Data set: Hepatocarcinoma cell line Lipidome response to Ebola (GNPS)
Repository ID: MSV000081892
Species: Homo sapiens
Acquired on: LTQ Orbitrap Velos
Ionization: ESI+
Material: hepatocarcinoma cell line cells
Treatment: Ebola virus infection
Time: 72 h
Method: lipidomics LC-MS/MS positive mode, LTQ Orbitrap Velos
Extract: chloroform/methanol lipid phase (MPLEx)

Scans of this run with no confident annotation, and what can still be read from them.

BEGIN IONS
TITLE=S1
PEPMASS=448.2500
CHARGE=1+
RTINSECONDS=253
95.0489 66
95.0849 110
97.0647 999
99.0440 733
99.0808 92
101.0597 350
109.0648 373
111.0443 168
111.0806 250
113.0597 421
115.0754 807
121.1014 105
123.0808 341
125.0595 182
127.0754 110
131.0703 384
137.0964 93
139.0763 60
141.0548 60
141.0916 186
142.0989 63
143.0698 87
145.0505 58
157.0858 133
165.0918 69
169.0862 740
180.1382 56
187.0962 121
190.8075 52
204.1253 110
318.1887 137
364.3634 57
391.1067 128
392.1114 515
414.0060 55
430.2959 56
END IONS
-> Fragments with one fitting formula: 165.0918 C10H13O2+, 157.0858 C8H13O3+, 141.0916 C8H13O2+, 141.0548 C7H9O3+, 137.0964 C9H13O+, 131.0703 C6H11O3+, 127.0754 C7H11O2+, 123.0808 C8H11O+, 121.1014 C9H13+, 115.0754 C6H11O2+, 113.0597 C6H9O2+, 111.0806 C7H11O+, 111.0443 C6H7O2+, 109.0648 C7H9O+, 101.0597 C5H9O2+, 99.0808 C6H11O+, 99.0440 C5H7O2+, 97.0647 C6H9O+. Formula candidates: C25H38NO4S+ 0.08.

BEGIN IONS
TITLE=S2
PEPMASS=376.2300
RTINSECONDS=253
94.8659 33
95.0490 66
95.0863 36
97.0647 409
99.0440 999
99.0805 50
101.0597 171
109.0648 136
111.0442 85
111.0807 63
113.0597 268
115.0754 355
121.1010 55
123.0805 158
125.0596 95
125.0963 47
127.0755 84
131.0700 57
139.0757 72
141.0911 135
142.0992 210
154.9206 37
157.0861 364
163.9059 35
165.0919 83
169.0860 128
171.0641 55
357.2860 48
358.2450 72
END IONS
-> Formula candidates: C16H35NNaO7+ 0.77. Top candidate: [M+Na]+ of C16H35NO7. Assuming C16H35NNaO7+: assigned ions: 169.0860 C9H13O3+, 165.0919 C10H13O2+, 157.0861 C8H13O3+, 141.0911 C8H13O2+, 139.0757 C8H11O2+, 131.0700 C6H11O3+, 127.0755 C7H11O2+, 125.0963 C8H13O+, 125.0596 C7H9O2+, 123.0805 C8H11O+, 121.1010 C9H13+, 115.0754 C6H11O2+, 113.0597 C6H9O2+, 111.0807 C7H11O+, 111.0442 C6H7O2+, 109.0648 C7H9O+, 101.0597 C5H9O2+, 99.0805 C6H11O+, 99.0440 C5H7O2+, 97.0647 C6H9O+, 95.0490 C6H7O+.

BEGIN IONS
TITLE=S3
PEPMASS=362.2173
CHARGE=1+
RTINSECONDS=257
97.0647 798 C6H9O+
99.0440 999 C5H7O2+
101.0598 354 C5H9O2+
101.8497 83
108.9213 100
109.0643 114 C7H9O+
111.0808 155 C7H11O+
113.0597 560 C6H9O2+
115.0753 318 C6H11O2+
121.1008 112 C9H13+
123.0809 381 C8H11O+
131.0706 237 C6H11O3+
139.0742 140
141.0918 193 C8H13O2+
157.0857 149 C8H13O3+
169.0843 87
195.2470 121
234.2371 95
241.0954 93
243.1127 227
318.7617 97
END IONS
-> Ion C17H32NO7+, likely [M+NH4]+ of C17H28O7; structure open.

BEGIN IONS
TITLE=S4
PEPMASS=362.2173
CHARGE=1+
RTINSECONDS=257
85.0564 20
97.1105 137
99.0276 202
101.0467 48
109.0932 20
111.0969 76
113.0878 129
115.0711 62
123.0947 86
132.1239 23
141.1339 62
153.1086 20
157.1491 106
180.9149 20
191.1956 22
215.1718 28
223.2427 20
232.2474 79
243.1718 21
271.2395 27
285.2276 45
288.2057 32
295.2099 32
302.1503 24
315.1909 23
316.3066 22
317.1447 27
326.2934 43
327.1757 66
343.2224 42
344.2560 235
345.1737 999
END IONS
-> The ion is C17H32NO7+. A better scan would help confirm this. Some main peaks are unassigned, so the spectrum may be mixed.

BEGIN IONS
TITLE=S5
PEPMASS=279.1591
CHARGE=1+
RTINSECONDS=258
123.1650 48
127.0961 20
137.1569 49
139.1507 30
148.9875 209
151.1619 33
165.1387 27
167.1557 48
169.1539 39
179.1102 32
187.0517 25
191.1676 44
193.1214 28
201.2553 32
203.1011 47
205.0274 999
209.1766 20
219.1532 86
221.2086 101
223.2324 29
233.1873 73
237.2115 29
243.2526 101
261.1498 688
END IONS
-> Tentative composition C16H23O4+. Some main peaks are unassigned, so the spectrum may be mixed.

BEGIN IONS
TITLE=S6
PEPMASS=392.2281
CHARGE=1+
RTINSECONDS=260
97.0647 910 C6H9O+
99.0439 999 C5H7O2+
101.0598 341 C5H9O2+
109.0652 169 C7H9O+
111.0807 200 C7H11O+
113.0599 661 C6H9O2+
115.0755 412 C6H11O2+
121.0876 234
123.0802 511 C8H11O+
123.1175 148 C9H15+
125.0944 176
127.0752 203 C7H11O2+
131.0692 260
139.0745 239
164.1065 369 C10H14NO+
335.0376 152
336.0522 168
374.2305 245
374.2925 285
387.8635 153
END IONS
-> Tentative composition C18H34NO8+.

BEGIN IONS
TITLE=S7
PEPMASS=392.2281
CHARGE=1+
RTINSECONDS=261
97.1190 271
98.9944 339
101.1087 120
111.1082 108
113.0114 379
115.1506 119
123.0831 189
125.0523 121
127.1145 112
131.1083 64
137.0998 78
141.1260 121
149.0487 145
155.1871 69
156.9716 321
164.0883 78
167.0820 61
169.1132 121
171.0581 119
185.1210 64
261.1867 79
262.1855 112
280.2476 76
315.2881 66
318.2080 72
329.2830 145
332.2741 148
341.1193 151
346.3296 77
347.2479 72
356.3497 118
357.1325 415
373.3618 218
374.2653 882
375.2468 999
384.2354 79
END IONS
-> Tentative composition C18H34NO8+. A better scan would help confirm this. Some main peaks are unassigned, so the spectrum may be mixed.

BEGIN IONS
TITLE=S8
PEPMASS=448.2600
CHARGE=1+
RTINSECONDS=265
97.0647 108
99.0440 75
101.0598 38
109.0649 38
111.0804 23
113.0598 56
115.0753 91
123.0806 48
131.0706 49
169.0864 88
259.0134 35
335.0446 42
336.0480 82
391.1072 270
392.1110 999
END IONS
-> Fragments with one fitting formula: 169.0864 C9H13O3+, 115.0753 C6H11O2+, 113.0598 C6H9O2+, 99.0440 C5H7O2+, 97.0647 C6H9O+.
